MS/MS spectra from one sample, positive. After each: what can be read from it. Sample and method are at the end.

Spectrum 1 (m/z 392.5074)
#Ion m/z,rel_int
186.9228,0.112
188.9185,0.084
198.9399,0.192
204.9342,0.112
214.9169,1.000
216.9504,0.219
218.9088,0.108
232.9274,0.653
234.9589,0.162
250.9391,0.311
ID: Likely inorganic or metal-containing ion. Estimated probability 0.65. tR 0.2 min.

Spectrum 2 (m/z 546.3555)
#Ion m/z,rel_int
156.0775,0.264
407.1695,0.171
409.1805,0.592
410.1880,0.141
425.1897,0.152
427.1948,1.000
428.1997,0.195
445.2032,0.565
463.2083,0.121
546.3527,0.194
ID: Ion formula probably C30H48N3O6+. This scan alone may not settle the call. Some main peaks are unassigned, so the spectrum may be mixed. tR 4.3 min.

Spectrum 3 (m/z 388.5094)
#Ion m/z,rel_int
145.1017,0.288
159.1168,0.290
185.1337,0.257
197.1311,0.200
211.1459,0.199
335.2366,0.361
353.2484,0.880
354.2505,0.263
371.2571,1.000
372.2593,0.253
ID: By mass alone: 159.1168 C12H15+, 145.1017 C11H13+. tR 5.2 min.

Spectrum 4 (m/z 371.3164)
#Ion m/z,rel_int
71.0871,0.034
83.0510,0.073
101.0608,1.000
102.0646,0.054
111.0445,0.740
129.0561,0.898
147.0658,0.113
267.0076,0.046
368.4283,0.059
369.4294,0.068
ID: Likely Di(2-ethylhexyl) adipate, CCCCC(CC)COC(=O)CCCCC(=O)OCC(CC)CCCC (C22H42O4, [M+H]+). This scan alone may not settle the call. Estimated probability 0.80. tR 9.1 min.
Ranked candidates for C22H42O4 [M+H]+: Di(2-ethylhexyl) adipate, CCCCC(CC)COC(=O)CCCCC(=O)OCC(CC)CCCC, p=0.80; other, p=0.20
Assigned peaks: 101.0608: C5H9O2+; 111.0445: C6H7O2+; 147.0658: C6H11O4+

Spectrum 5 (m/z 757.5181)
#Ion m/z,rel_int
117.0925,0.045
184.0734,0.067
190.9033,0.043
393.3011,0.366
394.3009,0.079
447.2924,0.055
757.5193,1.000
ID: Tentative formulas, best first: C45H74O7P+ (77% of fragment height). tR 9.3 min.

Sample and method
Species: Acinonyx jubatus
Mass spectrometer: maXis
Study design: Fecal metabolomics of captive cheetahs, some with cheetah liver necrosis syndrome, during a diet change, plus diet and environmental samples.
Health: healthy
Material: feces
Dataset: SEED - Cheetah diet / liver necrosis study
